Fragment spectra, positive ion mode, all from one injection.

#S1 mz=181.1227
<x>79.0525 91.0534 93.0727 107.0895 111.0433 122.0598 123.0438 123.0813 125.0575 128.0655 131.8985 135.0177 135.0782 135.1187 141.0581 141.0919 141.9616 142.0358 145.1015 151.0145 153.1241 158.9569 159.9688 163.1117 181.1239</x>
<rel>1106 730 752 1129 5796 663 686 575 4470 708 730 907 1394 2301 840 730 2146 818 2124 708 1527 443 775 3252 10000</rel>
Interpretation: Mass differences fit H2O to 163.1117, 2 H2O to 145.1015. Low-mass fragments fit 163.1117 C11H15O+, 123.0438 C7H7O2+, 122.0598 C7H8NO+. No formula scored well. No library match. tR 6.7 min.

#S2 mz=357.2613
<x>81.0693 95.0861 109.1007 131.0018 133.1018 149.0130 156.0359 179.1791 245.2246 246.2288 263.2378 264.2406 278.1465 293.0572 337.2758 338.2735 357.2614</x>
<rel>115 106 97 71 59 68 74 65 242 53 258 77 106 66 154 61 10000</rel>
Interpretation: Tentative composition C20H37O5+. tR 6.7 min.

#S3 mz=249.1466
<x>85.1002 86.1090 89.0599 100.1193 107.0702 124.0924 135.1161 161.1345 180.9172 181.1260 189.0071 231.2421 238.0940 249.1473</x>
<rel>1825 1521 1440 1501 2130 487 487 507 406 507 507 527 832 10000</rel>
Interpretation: Low-mass fragments fit 135.1161 C10H15+, 107.0702 C4H11O3+, 89.0599 C4H9O2+. No formula scored well. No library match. tR 6.7 min.

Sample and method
Organism: Citrus sinensis
Acquired on: maXis 4G
Preparation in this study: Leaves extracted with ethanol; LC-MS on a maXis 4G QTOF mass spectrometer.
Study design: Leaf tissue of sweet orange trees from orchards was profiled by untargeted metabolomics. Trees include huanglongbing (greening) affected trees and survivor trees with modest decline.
Sample: material: leaf; extract: ethanol; method: maXis 4G LC-MS
Title: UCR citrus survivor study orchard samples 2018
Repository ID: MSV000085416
